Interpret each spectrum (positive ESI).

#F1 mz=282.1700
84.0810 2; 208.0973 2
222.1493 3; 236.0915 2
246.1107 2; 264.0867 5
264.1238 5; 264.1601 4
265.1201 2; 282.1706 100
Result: C15H24NO4+; most likely C15H23NO4 as [M+H]+. No structure assigned. Retention 162 s.

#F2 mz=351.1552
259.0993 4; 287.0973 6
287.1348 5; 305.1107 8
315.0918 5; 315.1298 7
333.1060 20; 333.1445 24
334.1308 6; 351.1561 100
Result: C17H23N2O6+; most likely C17H22N2O6 as [M+H]+. No structure assigned. This scan alone may not settle the call. Confidence 0.74. Retention 163 s.
Peak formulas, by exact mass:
351.1561 C17H23N2O6+ precursor
333.1445 C17H21N2O5+

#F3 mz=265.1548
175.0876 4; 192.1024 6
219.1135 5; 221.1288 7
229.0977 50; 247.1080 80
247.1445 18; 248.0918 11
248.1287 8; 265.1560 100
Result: The ion is C14H21N2O3+. This scan alone may not settle the call. Retention 173 s.

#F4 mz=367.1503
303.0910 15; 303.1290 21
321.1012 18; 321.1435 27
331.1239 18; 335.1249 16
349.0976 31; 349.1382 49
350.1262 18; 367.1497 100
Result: Tentative composition C17H23N2O7+. This scan alone may not settle the call. Retention 173 s.

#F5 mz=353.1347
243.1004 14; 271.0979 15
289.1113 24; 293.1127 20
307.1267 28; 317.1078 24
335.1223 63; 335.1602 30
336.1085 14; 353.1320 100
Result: Neutral losses: NH3 to 336.1085, C2H4O2 to 293.1127. Retention 172 s.

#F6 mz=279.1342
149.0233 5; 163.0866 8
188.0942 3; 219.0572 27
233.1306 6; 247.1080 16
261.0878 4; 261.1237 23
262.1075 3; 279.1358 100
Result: Neutral losses: NH3 to 262.1075, H2O to 261.1237, CH4O to 247.1080. Retention 159 s.

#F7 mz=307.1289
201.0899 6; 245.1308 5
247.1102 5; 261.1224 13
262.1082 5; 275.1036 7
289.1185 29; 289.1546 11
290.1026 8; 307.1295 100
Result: Tentative composition C15H19N2O5+. Confidence 0.85. Retention 180 s.
Peak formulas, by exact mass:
307.1295 C15H19N2O5+ precursor
290.1026 C15H16NO5+
289.1185 C15H17N2O4+
275.1036 C14H15N2O4+
262.1082 C14H16NO4+

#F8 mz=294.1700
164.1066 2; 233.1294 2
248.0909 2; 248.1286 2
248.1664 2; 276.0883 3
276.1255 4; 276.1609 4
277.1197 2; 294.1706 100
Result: Tentative composition C16H24NO4+. Retention 155 s.

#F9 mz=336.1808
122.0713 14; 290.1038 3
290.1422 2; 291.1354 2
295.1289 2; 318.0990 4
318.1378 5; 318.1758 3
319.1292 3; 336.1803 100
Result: Tentative composition C18H26NO5+. This scan alone may not settle the call. Retention 170 s.

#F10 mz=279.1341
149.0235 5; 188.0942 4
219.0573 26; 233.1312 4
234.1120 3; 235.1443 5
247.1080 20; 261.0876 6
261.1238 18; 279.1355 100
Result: The ion is C14H19N2O4+. This scan alone may not settle the call. Confidence 0.93. Retention 153 s.
Peak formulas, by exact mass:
279.1355 C14H19N2O4+ precursor
261.1238 C14H17N2O3+
247.1080 C13H15N2O3+
235.1443 C13H19N2O2+
234.1120 C13H16NO3+
188.0942 C11H12N2O+•
149.0235 C8H5O3+

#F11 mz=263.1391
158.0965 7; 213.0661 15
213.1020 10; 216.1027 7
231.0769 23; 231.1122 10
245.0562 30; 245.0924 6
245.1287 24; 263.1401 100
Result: Tentative composition C14H19N2O3+. Retention 181 s.

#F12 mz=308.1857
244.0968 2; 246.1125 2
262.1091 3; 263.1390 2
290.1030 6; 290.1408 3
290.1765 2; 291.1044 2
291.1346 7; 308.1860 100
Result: Tentative composition C17H26NO4+. This scan alone may not settle the call. Retention 163 s.

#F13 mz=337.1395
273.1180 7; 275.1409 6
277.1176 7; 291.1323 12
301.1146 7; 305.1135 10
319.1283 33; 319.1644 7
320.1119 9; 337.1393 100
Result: Tentative composition C16H21N2O6+. Confidence 0.90. Retention 174 s.
Peak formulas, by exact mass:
337.1393 C16H21N2O6+ precursor
319.1283 C16H19N2O5+
305.1135 C15H17N2O5+
277.1176 C14H17N2O4+

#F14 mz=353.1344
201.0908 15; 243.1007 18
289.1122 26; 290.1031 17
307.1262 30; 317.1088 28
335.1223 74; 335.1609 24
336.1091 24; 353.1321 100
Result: Neutral losses: NH3 to 336.1091. Retention 166 s.

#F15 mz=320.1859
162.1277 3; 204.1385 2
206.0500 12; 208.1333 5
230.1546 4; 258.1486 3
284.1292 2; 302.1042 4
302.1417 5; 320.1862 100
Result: The ion is C18H26NO4+. This scan alone may not settle the call. Retention 153 s.

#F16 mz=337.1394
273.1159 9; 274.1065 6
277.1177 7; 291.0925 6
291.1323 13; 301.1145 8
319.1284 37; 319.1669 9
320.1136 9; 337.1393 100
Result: Tentative composition C16H21N2O6+. Confidence 0.90. Retention 167 s.
Peak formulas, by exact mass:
337.1393 C16H21N2O6+ precursor
320.1136 C16H18NO6+
319.1284 C16H19N2O5+
277.1177 C14H17N2O4+

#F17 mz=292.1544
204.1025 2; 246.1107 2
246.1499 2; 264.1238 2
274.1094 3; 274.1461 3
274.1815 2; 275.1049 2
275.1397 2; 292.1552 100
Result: C16H22NO4+; most likely C16H21NO4 as [M+H]+. No structure assigned. Confidence 0.72. Retention 158 s.
Chance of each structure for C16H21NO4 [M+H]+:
4-cyano-4-(3,4-dimethoxyphenyl)-5-methylhexanoic acid, COc1ccc(C(C#N)(CCC(=O)O)C(C)C)cc1OC: 13%
Cc1ccc2c(C(C)O)c(C)n(CCCO)c2c1C(=O)O: 4%
something else: 83%
Peak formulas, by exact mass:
292.1552 C16H22NO4+ precursor
264.1238 C14H18NO4+
246.1499 C15H20NO2+
204.1025 C12H14NO2+

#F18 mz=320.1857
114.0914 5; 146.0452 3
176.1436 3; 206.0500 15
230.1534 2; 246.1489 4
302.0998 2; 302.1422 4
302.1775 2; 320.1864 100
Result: Tentative composition C18H26NO4+. Retention 159 s.

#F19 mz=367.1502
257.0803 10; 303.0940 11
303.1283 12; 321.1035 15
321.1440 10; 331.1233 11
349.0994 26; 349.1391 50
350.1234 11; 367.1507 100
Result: The ion is C17H23N2O7+. This scan alone may not settle the call. Confidence 0.92. Retention 152 s.
Peak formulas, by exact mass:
367.1507 C17H23N2O7+ precursor
350.1234 C17H20NO7+
349.1391 C17H21N2O6+
321.1440 C16H21N2O5+
257.0803 C15H13O4+

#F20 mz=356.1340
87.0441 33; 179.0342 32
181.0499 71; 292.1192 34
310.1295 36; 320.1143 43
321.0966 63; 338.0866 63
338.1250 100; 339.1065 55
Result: Neutral losses: NH3 to 339.1065, H2O + NH3 to 321.0966, CH2O2 to 310.1295, CH2O2 + H2O to 292.1192. Small ions: 87.0441 C4H7O2+. Retention 158 s.

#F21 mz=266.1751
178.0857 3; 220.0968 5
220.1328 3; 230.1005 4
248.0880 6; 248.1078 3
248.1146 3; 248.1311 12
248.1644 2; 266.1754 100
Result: Tentative composition C15H24NO3+. Retention 167 s.

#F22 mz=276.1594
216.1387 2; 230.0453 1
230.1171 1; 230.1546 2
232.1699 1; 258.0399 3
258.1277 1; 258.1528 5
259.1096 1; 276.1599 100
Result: Tentative composition C16H22NO3+. Retention 178 s.

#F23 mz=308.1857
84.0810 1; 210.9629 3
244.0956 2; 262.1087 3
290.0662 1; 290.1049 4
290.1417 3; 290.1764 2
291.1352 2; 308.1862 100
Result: Tentative composition C17H26NO4+. This scan alone may not settle the call. Retention 156 s.

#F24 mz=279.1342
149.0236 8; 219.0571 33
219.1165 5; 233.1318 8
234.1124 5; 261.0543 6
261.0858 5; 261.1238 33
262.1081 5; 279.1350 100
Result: Tentative composition C14H19N2O4+. This scan alone may not settle the call. Confidence 0.86. Retention 183 s.
Peak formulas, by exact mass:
279.1350 C14H19N2O4+ precursor
262.1081 C14H16NO4+
261.1238 C14H17N2O3+
234.1124 C13H16NO3+
149.0236 C8H5O3+

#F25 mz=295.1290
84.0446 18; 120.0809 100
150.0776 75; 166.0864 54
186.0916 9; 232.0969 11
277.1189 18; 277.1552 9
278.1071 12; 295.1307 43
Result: [M+H]+ of C14H18N2O5, probably Glutamylphenylalanine, NC(CCC(=O)NC(Cc1ccccc1)C(=O)O)C(=O)O. Likely class: Carboxylic acids and derivatives. Confidence 0.77. Retention 184 s.
Chance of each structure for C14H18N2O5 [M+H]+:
Glutamylphenylalanine, NC(CCC(=O)NC(Cc1ccccc1)C(=O)O)C(=O)O: 77%
something else: 23%
Peak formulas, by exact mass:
295.1307 C14H19N2O5+ precursor
277.1189 C14H17N2O4+
232.0969 C13H14NO3+
186.0916 C12H12NO+
166.0864 C9H12NO2+ (*NC(Cc1ccccc1)C(=O)O)
120.0809 C8H10N+ phenylalanine immonium
84.0446 C4H6NO+

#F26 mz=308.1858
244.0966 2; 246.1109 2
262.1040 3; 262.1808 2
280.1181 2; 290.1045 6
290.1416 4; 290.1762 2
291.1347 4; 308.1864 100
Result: The ion is C17H26NO4+. This scan alone may not settle the call. Retention 182 s.

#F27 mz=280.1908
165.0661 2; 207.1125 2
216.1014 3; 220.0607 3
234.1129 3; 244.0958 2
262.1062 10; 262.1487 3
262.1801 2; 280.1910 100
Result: Tentative composition C16H26NO3+. This scan alone may not settle the call. Retention 162 s.

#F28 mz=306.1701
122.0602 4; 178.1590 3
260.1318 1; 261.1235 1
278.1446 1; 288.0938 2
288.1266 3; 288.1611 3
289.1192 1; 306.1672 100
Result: Small ions: 122.0602 C7H8NO+. Retention 174 s.

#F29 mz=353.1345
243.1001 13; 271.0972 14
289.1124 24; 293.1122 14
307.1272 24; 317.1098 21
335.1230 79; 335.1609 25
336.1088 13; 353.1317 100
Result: Tentative composition C16H21N2O7+. Confidence 0.81. Retention 160 s.
Peak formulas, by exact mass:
353.1317 C16H21N2O7+ precursor
336.1088 C16H18NO7+
335.1230 C16H19N2O6+

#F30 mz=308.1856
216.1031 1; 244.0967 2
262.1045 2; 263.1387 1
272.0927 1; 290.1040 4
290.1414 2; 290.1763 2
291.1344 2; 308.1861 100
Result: Tentative composition C17H26NO4+. This scan alone may not settle the call. Retention 175 s.

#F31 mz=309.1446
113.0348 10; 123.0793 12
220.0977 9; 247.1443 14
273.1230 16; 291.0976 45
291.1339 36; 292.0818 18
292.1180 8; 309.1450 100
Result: The ion is C15H21N2O5+. Confidence 0.99. Retention 182 s.
Peak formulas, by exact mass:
309.1450 C15H21N2O5+ precursor
292.1180 C15H18NO5+
291.1339 C15H19N2O4+
273.1230 C15H17N2O3+
247.1443 C14H19N2O2+
220.0977 C12H14NO3+
113.0348 C4H5N2O2+

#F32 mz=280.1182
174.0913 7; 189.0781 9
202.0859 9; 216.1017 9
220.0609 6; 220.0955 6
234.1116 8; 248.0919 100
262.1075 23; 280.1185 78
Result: The ion is C14H18NO5+. This scan alone may not settle the call. Confidence 0.98. Retention 179 s.
Peak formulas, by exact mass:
280.1185 C14H18NO5+ precursor
262.1075 C14H16NO4+
248.0919 C13H14NO4+
220.0609 C11H10NO4+
216.1017 C13H14NO2+
202.0859 C12H12NO2+
174.0913 C11H12NO+

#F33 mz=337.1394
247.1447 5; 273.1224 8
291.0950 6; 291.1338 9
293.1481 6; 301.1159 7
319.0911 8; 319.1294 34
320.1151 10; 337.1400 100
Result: Tentative composition C16H21N2O6+. Confidence 0.90. Retention 149 s.
Peak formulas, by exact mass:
337.1400 C16H21N2O6+ precursor
319.1294 C16H19N2O5+
291.1338 C15H19N2O4+
247.1447 C14H19N2O2+

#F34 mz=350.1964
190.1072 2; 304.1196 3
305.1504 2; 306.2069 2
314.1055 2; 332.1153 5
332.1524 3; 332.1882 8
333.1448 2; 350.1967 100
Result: Tentative composition C19H28NO5+. This scan alone may not settle the call. Retention 184 s.

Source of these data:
Source given for the study: environmental samples
Mass spectrometer: Q Exactive
Preparation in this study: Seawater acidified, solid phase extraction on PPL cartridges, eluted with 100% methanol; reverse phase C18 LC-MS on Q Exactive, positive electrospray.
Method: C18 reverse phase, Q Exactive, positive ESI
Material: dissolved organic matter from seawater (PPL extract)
Extract: solid phase extraction (PPL), methanol
Data set: Lab ETNP 2017 and 2018
